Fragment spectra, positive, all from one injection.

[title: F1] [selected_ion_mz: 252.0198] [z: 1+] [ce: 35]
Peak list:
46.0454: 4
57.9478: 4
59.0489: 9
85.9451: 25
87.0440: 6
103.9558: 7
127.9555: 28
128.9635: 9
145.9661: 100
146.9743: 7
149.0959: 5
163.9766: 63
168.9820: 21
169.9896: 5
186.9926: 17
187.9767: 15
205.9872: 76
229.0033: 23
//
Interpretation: Reads as inorganic or metal-containing ion. Observed at 13.4 min.

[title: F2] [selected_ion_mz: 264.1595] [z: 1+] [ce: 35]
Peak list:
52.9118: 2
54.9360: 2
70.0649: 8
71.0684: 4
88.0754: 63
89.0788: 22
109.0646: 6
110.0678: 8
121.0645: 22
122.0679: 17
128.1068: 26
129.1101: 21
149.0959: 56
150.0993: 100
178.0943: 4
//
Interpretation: Likely formula C15H21NO3 ([M+H]+, ion C15H22NO3+). Observed at 13.4 min.
Annotated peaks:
149.0959: C10H13O+
128.1068: C7H14NO+
121.0645: C8H9O+
109.0646: C7H9O+
88.0754: C4H10NO+
70.0649: C4H8N+
Ranked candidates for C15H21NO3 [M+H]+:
1-(4-methoxyphenyl)-2-methyl-2-morpholin-4-ylpropan-1-one, COc1ccc(C(=O)C(C)(C)N2CCOCC2)cc1 27%
1-(3-methoxyphenyl)-2-methyl-2-morpholin-4-ylpropan-1-one, COc1cccc(C(=O)C(C)(C)N2CCOCC2)c1 5%
2-(4-methoxyphenyl)-2-methyl-1-morpholin-4-ylpropan-1-one, COc1ccc(C(C)(C)C(=O)N2CCOCC2)cc1 4%
not listed 64%

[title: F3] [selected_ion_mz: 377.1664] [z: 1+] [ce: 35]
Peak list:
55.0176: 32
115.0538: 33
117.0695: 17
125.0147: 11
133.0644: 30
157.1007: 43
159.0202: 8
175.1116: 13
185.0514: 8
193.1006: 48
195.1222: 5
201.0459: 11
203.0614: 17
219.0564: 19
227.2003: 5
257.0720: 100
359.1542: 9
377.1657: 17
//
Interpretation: Best ion formula, uncertain: C24H26O2P+. Observed at 13.4 min.

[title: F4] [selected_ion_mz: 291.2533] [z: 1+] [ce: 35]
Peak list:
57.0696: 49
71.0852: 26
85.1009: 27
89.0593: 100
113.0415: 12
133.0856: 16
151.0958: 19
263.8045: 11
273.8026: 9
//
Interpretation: [M+H]+ of C16H34O4; probably 2-[2-(2-decoxyethoxy)ethoxy]ethanol, CCCCCCCCCCOCCOCCOCCO or a near isomer. Observed at 13.3 min.
Annotated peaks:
151.0958: C6H15O4+
85.1009: C6H13+
71.0852: C5H11+
57.0696: C4H9+
Ranked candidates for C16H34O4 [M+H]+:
2-[2-(2-decoxyethoxy)ethoxy]ethanol, CCCCCCCCCCOCCOCCOCCO 72%
2-[2-[2-(8-methylnonoxy)ethoxy]ethoxy]ethanol, CC(C)CCCCCCCOCCOCCOCCO 3%
not listed 25%

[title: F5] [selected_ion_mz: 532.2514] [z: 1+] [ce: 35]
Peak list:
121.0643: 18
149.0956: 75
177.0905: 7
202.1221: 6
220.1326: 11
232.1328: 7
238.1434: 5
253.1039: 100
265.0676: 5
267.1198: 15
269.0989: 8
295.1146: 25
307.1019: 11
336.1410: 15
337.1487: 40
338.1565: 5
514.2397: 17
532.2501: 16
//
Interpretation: Neutral losses: H2O to 514.2397. Ranked ion formulas (unconfirmed): C26H39NNaO9+ (100% of fragment height). Top candidate: [M+Na]+ of C26H39NO9. Under C26H39NNaO9+: peaks explained: 514.2397 C26H37NNaO8+, 338.1565 C15H25NNaO6+, 337.1487 C14H25O9+, 336.1410 C15H23NNaO6+, 307.1019 C12H19O9+, 295.1146 C13H20NaO6+, 269.0989 C11H18NaO6+, 267.1198 C12H20NaO5+, 265.0676 C11H14NaO6+, 253.1039 C11H18NaO5+, 238.1434 C13H20NO3+, 232.1328 C14H18NO2+, 220.1326 C13H18NO2+, 202.1221 C13H16NO+, 177.0905 C11H13O2+, 149.0956 C10H13O+, 121.0643 C8H9O+. Observed at 13.4 min.

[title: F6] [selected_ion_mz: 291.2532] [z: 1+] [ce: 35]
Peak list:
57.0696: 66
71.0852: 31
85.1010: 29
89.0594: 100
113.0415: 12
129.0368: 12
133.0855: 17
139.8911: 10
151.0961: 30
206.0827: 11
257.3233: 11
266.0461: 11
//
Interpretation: [M+H]+ of C16H34O4; probably 2-[2-(2-decoxyethoxy)ethoxy]ethanol, CCCCCCCCCCOCCOCCOCCO or a near isomer. Observed at 13.4 min.
Annotated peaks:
151.0961: C6H15O4+
85.1010: C6H13+
71.0852: C5H11+
57.0696: C4H9+
Ranked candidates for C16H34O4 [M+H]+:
2-[2-(2-decoxyethoxy)ethoxy]ethanol, CCCCCCCCCCOCCOCCOCCO 72%
2-[2-[2-(8-methylnonoxy)ethoxy]ethoxy]ethanol, CC(C)CCCCCCCOCCOCCOCCO 3%
not listed 25%

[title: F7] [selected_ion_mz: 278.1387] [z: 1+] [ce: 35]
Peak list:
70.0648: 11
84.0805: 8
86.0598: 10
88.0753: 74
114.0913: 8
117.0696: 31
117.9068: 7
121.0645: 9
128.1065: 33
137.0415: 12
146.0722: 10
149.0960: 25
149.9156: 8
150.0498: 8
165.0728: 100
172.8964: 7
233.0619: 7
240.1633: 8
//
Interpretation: Likely formula C15H19NO4 ([M+H]+, ion C15H20NO4+). A better scan would help confirm this. Observed at 13.4 min.
Annotated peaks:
149.0960: C10H13O+
128.1065: C7H14NO+
121.0645: C8H9O+
117.0696: C9H9+
114.0913: C6H12NO+
88.0753: C4H10NO+
86.0598: C4H8NO+
84.0805: C5H10N+
70.0648: C4H8N+

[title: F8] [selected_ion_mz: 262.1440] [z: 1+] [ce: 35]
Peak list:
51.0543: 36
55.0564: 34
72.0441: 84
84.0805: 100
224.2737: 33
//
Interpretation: Best ion formula, uncertain: C15H20NO3+. Observed at 13.4 min.
Annotated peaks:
84.0805: C5H10N+
72.0441: C3H6NO+
Ranked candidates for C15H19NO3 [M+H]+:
O=C(CCN1CCCC1)c1ccc2c(c1)OCCO2 23%
2-(4-acetylphenoxy)-1-piperidin-1-ylethanone, CC(=O)c1ccc(OCC(=O)N2CCCCC2)cc1 3%
not listed 74%

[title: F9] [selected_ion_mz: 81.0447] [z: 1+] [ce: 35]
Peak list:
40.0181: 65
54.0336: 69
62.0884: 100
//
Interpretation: Ion formula C4H5N2+; adduct and structure open. Observed at 13.3 min.
Annotated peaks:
54.0336: C3H4N+ (loss of HCN)
40.0181: C2H2N+ (loss of C2H3N)

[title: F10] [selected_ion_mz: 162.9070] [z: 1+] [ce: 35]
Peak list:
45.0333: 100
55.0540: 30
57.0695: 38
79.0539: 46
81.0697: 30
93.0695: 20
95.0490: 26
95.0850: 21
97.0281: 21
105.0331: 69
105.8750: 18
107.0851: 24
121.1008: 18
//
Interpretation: No confident match or formula. Observed at 13.3 min.

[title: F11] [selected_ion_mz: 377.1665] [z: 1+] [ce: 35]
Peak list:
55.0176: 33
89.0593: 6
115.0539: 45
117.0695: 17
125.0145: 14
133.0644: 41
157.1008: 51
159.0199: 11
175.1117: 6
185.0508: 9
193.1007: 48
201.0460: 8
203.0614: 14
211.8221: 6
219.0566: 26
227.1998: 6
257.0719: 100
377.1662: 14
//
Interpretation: Best ion formula, uncertain: C24H26O2P+. Observed at 13.3 min.

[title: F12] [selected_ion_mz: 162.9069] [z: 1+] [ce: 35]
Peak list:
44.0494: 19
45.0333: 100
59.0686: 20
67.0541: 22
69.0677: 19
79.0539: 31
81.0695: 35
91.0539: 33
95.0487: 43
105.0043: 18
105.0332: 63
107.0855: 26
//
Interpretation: No confident match or formula. Observed at 13.4 min.

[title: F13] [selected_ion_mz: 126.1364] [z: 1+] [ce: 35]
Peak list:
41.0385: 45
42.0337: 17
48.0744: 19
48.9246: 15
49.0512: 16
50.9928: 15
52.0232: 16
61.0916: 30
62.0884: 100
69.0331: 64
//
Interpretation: No confident match or formula. Observed at 13.3 min.

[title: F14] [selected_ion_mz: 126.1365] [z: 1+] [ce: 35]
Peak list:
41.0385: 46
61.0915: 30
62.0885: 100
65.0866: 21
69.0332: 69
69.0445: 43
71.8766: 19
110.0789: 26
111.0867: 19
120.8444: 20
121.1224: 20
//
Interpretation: Not annotated. Observed at 13.4 min.

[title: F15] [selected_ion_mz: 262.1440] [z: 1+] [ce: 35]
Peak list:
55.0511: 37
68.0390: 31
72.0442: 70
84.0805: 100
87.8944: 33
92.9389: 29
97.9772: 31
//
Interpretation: Best ion formula, uncertain: C15H20NO3+. Observed at 13.4 min.
Annotated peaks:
84.0805: C5H10N+
72.0442: C3H6NO+
Ranked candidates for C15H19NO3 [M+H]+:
O=C(CCN1CCCC1)c1ccc2c(c1)OCCO2 15%
not listed 85%

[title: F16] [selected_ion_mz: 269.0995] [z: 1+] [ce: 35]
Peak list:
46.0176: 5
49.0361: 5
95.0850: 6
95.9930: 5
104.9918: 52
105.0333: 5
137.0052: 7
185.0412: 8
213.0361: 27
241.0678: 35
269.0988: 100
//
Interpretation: Ion formula C17H17OS+; adduct and structure open. Observed at 13.3 min.
Annotated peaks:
269.0988: C17H17OS+ (precursor)
241.0678: C15H13OS+ (loss of C2H4)
213.0361: C13H9OS+ (loss of C4H8)
185.0412: C12H9S+ (loss of C5H8O)
137.0052: C7H5OS+
105.0333: C7H5O+
95.0850: C7H11+

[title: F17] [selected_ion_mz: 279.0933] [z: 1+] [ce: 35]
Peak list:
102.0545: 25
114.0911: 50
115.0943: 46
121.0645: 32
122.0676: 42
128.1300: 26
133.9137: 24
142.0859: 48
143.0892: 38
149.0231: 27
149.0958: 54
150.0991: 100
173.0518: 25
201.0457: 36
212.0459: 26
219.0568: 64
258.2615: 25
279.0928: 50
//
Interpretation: Ion formula C18H16OP+; adduct and structure open. Some main peaks are unassigned, so the spectrum may be mixed. The spectrum may be mixed. Observed at 13.3 min.

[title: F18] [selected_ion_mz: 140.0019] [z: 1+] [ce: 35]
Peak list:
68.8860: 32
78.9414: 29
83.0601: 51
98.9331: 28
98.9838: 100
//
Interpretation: Reads as inorganic or metal-containing ion. Observed at 13.3 min.

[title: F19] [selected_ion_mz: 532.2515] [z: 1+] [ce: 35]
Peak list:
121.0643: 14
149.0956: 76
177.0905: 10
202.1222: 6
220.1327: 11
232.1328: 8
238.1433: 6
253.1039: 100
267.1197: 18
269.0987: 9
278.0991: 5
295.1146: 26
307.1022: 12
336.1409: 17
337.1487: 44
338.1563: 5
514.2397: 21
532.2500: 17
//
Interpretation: Neutral losses: H2O to 514.2397. Ranked ion formulas (unconfirmed): C26H39NNaO9+ (100% of fragment height). Top candidate: [M+Na]+ of C26H39NO9. Under C26H39NNaO9+: assigned ions: 514.2397 C26H37NNaO8+, 338.1563 C15H25NNaO6+, 337.1487 C14H25O9+, 336.1409 C15H23NNaO6+, 307.1022 C12H19O9+, 295.1146 C13H20NaO6+, 278.0991 C12H17NNaO5+, 269.0987 C11H18NaO6+, 267.1197 C12H20NaO5+, 253.1039 C11H18NaO5+, 238.1433 C13H20NO3+, 232.1328 C14H18NO2+, 220.1327 C13H18NO2+, 202.1222 C13H16NO+, 177.0905 C11H13O2+, 149.0956 C10H13O+, 121.0643 C8H9O+. Observed at 13.3 min.

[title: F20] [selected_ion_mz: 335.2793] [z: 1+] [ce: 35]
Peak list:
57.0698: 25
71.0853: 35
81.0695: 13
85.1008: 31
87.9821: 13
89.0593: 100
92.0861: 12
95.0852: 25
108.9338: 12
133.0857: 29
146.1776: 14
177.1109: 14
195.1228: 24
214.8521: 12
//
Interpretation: [M+H]+ of C18H38O5; a weak lead is 2-[2-[2-(2-decoxyethoxy)ethoxy]ethoxy]ethanol, CCCCCCCCCCOCCOCCOCCOCCO or something close to it. Observed at 13.3 min.
Annotated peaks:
195.1228: C8H19O5+
95.0852: C7H11+
85.1008: C6H13+
81.0695: C6H9+
71.0853: C5H11+
57.0698: C4H9+
Ranked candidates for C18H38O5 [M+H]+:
2-[2-[2-(2-decoxyethoxy)ethoxy]ethoxy]ethanol, CCCCCCCCCCOCCOCCOCCOCCO 52%
not listed 48%

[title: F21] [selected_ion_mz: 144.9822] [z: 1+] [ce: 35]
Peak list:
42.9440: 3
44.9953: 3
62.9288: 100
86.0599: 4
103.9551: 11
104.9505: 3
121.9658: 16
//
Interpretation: Reads as inorganic or metal-containing ion. Observed at 13.3 min.

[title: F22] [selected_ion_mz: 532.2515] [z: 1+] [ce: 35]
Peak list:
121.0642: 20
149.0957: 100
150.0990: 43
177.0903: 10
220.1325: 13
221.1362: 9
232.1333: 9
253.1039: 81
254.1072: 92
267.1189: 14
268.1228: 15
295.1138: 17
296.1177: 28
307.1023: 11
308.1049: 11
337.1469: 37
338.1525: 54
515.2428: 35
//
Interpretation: Small ions: 149.0957 C10H13O+, 121.0642 C8H9O+. Observed at 13.4 min.

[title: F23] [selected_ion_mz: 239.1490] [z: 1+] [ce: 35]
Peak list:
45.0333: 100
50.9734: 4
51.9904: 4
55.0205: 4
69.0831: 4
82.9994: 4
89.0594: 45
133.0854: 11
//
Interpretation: [M+H]+ of C10H22O6; probably pentaethylene glycol, OCCOCCOCCOCCOCCO or a near isomer. Observed at 13.3 min.
Annotated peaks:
133.0854: C6H13O3+
89.0594: C4H9O2+
45.0333: C2H5O+
Ranked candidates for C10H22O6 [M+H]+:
pentaethylene glycol, OCCOCCOCCOCCOCCO 49%
not listed 51%

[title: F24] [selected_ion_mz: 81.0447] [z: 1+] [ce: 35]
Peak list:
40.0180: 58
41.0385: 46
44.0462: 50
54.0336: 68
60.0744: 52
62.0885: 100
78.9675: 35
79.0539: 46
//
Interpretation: Ion formula C4H5N2+; adduct and structure open. Some main peaks are unassigned, so the spectrum may be mixed. Observed at 13.4 min.

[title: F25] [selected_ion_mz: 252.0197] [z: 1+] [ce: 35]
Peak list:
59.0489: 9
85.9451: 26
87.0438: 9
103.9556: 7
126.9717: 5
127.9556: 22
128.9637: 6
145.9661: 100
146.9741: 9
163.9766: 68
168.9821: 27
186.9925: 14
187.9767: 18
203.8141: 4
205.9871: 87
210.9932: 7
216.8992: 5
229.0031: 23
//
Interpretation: Reads as inorganic or metal-containing ion. Observed at 13.3 min.

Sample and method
Sample origin: Homo sapiens
Instrument: Thermo Orbitrap Fusion Lumos Tribrid
Study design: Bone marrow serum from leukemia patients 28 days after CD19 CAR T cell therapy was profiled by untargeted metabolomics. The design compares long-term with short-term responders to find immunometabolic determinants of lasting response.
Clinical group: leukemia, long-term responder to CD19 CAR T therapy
Treatment: CD19 CAR T cell therapy
Material: bone marrow serum
Method: HILIC positive
Time: day 28 after CAR T infusion
Title: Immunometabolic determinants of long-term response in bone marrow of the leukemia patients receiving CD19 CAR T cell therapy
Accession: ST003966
